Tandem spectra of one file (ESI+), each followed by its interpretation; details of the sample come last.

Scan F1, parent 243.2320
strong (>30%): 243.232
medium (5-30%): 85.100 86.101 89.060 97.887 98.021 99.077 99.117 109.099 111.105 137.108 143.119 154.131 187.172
Tentative composition C15H31O2+. Observed at 6.4 min.

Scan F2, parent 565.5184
strong (>30%): 265.251 [C18H33O+]
medium (5-30%): 81.067 93.072 95.083 97.102 109.101 [C8H13+] 111.116 [C8H15+] 135.118 139.113 247.237 266.257 283.262 [C18H35O2+] 529.499 562.424
The ion is C36H69O4+. This scan alone may not settle the call. Observed at 7.0 min.

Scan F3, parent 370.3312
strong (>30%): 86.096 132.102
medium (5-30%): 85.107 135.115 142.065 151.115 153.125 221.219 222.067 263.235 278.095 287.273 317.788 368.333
The ion is C22H44NO3+. Observed at 6.8 min.

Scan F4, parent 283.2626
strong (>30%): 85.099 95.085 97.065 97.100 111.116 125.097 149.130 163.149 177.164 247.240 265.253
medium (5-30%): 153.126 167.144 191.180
Losses from the precursor: 2 H2O to 247.240. Low-mass fragments fit 111.116 C8H15+, 97.100 C7H13+, 97.065 C6H9O+, 95.085 C7H11+. Formula: undetermined. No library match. Observed at 7.0 min.

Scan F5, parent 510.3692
strong (>30%): 107.048 [C7H7O+] 142.025 [C2H9NO4P+] 369.348 [C27H45+] 491.383
medium (5-30%): 83.084 [C6H11+] 109.098 121.100 [C9H13+] 133.103 135.117 147.115 [C11H15+] 153.168 189.087 351.070 508.418
Likely CC(C)CCCC(C)C1CCC2C3CC=C4CC(OP(=O)(O)OCCN)CCC4(C)C3CCC12C or a close isomer (C29H52NO4P, [M+H]+). Observed at 6.4 min.
Ranked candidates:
- CC(C)CCCC(C)C1CCC2C3CC=C4CC(OP(=O)(O)OCCN)CCC4(C)C3CCC12C as [M+H]+ (0.45)
- CC(C)CCCC(C)C1CCC2C3CC=C4CC(OP5(=O)OCCO5)CCC4(C)C3CCC12C as [M+NH4]+ (0.04)
- none of these (0.51)

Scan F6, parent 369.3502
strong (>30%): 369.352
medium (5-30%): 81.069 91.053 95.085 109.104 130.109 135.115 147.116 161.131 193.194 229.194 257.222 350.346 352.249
Low-mass fragments fit 161.131 C12H17+, 147.116 C11H15+, 95.085 C7H11+, 91.053 C7H7+, 81.069 C6H9+. Formula: undetermined. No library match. Observed at 7.4 min.

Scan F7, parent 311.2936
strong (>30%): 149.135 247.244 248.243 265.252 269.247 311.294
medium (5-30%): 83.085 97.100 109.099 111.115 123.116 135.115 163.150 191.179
Ion C20H39O2+, likely [M+H]+ of C20H38O2; structure open. Observed at 6.9 min.

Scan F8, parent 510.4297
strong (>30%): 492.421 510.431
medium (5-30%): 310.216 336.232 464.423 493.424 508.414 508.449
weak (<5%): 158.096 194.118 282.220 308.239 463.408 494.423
Tentative composition C34H56NO2+. This scan alone may not settle the call. Observed at 7.1 min.

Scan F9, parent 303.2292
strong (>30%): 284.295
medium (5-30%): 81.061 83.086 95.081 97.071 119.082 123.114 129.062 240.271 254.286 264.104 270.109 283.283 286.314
Tentative composition C18H32NaO2+. This scan alone may not settle the call. Much of the strong signal is not assigned to this ion. Observed at 6.5 min.

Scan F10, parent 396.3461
strong (>30%): 86.096 [C5H12N+] 132.100 [C6H14NO2+]
medium (5-30%): 113.082 130.107 133.103 247.243 265.249 350.339 [C23H44NO+ (CH2O2 lost)] 355.191 378.334 [C24H44NO2+ (H2O lost)] 396.348 [C24H46NO3+ precursor]
weak (<5%): 81.070 367.201 394.315
Probably FA 18:1 amide of leucine, C24H45NO3, as [M+H]+. This scan alone may not settle the call. Observed at 7.0 min.

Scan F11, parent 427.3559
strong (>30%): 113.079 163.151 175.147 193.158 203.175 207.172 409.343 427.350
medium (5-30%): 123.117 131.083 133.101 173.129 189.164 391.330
The ion is C29H47O2+. Much of the strong signal is not assigned to this ion. Observed at 6.7 min.

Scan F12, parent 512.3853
strong (>30%): 142.025 [C2H9NO4P+]
medium (5-30%): 147.118 370.355 450.411 491.398 509.416 510.431
weak (<5%): 95.082 105.069 175.151 221.159 228.111 350.282 364.163
Ion C29H55NO4P+, likely [M+H]+ of C29H54NO4P; structure open. This scan alone may not settle the call. Observed at 6.5 min.
Ranked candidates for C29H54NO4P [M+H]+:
- CC(C)CCCC(C)C1CCC2C3CCC4CC(OP(=O)(O)OCCN)CCC4(C)C3CCC12C (in silico) (0.12)
- none of these (0.88)

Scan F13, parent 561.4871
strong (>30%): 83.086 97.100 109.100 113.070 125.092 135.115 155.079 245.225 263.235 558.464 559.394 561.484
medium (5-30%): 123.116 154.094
The ion is C36H65O4+. This scan alone may not settle the call. Much of the strong signal is not assigned to this ion. Observed at 6.5 min.

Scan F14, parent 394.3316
strong (>30%): 86.095 [C5H12N+] 132.101 [C6H14NO2+]
medium (5-30%): 87.096 133.103 245.226 [C18H29+] 263.236 [C18H31O+] 348.327
weak (<5%): 81.068 97.100 [C7H13+] 123.114 130.108
Tentatively the lipid FA 18:2 amide of leucine (C24H43NO3, [M+H]+). Observed at 6.5 min.

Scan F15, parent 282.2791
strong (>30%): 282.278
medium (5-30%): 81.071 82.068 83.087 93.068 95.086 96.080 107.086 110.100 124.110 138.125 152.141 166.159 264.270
The ion is C18H36NO+. Observed at 7.4 min.

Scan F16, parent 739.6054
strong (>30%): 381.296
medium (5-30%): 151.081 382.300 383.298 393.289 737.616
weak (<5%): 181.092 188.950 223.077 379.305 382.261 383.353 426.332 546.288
Tentatively the lipid MG 18:0 (C21H42O4, [2M+Na]+). Another ion of the same compound would help confirm this. Observed at 7.2 min.

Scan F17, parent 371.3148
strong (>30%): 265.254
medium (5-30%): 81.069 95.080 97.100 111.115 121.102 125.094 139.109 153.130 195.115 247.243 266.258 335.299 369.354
Tentative composition C22H43O4+. Much of the strong signal is not assigned to this ion. Observed at 7.2 min.

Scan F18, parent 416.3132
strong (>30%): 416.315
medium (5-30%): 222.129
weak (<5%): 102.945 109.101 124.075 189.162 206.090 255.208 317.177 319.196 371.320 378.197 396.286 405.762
Low-mass fragments fit 124.075 C7H10NO+, 109.101 C8H13+. Formula: undetermined. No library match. Observed at 6.5 min.

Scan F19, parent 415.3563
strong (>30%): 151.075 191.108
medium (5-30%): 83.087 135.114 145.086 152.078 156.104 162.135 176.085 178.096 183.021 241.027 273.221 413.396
Tentative composition C28H47O2+. Observed at 7.2 min.

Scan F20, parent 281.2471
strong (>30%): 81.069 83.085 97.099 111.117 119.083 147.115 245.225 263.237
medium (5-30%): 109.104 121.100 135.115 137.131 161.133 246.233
Ion C18H33O2+, likely [M+H]+ of C18H32O2; structure open. Observed at 6.5 min.

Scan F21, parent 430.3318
strong (>30%): 120.080 [C8H10N+] 166.085 [C9H12NO2+]
medium (5-30%): 121.083 167.087 428.326 430.333
weak (<5%): 81.069 95.086 [C7H11+] 103.051 131.053 135.112 149.094 185.102 222.136
The ion is C27H44NO3+. This scan alone may not settle the call. Observed at 7.0 min.

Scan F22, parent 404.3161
strong (>30%): 120.079 [C8H10N+] 166.085 [C9H12NO2+]
medium (5-30%): 103.053 [C8H7+] 121.083 167.090 404.313 [C25H42NO3+ precursor]
weak (<5%): 93.073 96.083 239.234 282.278 287.096 325.709 345.220 352.262
Likely Phe-C16:0, CCCCCCCCCCCCCCCC(=O)NC(Cc1ccccc1)C(=O)O or a close isomer (C25H41NO3, [M+H]+). Observed at 6.8 min.
Ranked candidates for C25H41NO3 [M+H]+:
- Phe-C16:0, CCCCCCCCCCCCCCCC(=O)NC(Cc1ccccc1)C(=O)O (0.86)
- none of these (0.14)

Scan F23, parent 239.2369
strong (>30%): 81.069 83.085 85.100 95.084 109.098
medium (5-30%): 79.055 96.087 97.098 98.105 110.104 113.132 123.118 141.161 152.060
The ion is C16H31O+. This scan alone may not settle the call. Observed at 6.9 min.

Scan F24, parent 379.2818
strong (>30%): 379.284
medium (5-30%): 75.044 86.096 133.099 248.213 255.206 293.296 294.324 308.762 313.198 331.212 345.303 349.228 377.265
Low-mass fragments fit 86.096 C5H12N+, 75.044 C3H7O2+. Formula: undetermined. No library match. Observed at 6.9 min.

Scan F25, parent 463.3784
strong (>30%): 165.090 [C10H13O2+] 427.356 [C29H47O2+ (2 H2O lost)]
medium (5-30%): 83.084 97.101 [C7H13+] 125.130 177.090 [C11H13O2+] 189.125 202.134 [C14H18O+•] 205.121 [C13H17O2+] 331.250 345.277 [C23H37O2+] 399.328 428.363 460.410
Tentative composition C29H51O4+. Observed at 6.7 min.

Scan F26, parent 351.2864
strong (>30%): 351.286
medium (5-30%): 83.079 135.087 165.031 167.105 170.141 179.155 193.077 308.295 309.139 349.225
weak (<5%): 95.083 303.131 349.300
The ion is C20H40NaO3+. Another ion of the same compound would help confirm this. Observed at 6.9 min.

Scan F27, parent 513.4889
strong (>30%): 81.068 [C6H9+] 95.085 [C7H11+] 142.026 239.237 [C16H31O+] 257.246 [C16H33O2+] 510.428 511.439
medium (5-30%): 83.085 [C6H11+] 137.130 194.116 206.119 275.260 492.411 511.334
Tentative composition C32H65O4+. Observed at 6.9 min.

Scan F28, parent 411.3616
strong (>30%): 191.179 [C14H23+] 203.179 [C15H23+] 411.362 [C29H47O+ precursor]
medium (5-30%): 95.084 [C7H11+] 107.086 [C8H11+] 109.100 [C8H13+] 121.100 [C9H13+] 161.131 [C12H17+] 175.148 [C13H19+] 177.163 [C13H21+] 189.162 [C14H21+] 193.158 [C13H21O+] 217.192 393.353
Ion C29H47O+, likely [M+H]+ of C29H46O; structure open. Class: Prenol lipids. Observed at 6.6 min.
Ranked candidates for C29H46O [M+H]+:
- CC1(C)CCC2CCC3(C)C(=CCC4C5(C)CCC(=O)C(C)(C)C5CCC43C)C2C1 (0.29)
- CC1CCC2(C)CCC3(C)C(=CCC4C5(C)CCC(=O)C(C)C5CCC43C)C2C1C (0.03)
- none of these (0.68)

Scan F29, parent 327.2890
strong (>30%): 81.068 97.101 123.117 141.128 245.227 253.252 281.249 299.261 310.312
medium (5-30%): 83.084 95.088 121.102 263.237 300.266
Tentative composition C20H39O3+. This scan alone may not settle the call. Observed at 7.1 min.

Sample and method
Species: Homo sapiens
Acquired on: maXis
Study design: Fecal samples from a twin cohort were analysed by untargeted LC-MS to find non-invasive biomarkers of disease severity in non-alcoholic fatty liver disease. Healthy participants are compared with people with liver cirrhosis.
This injection: material: feces; clinical group: healthy; extract: methanol-water (1:1); method: reverse phase C18, ESI positive, maXis II
Dataset: twin study
Tags: fecal, NAFLD, twins
MassIVE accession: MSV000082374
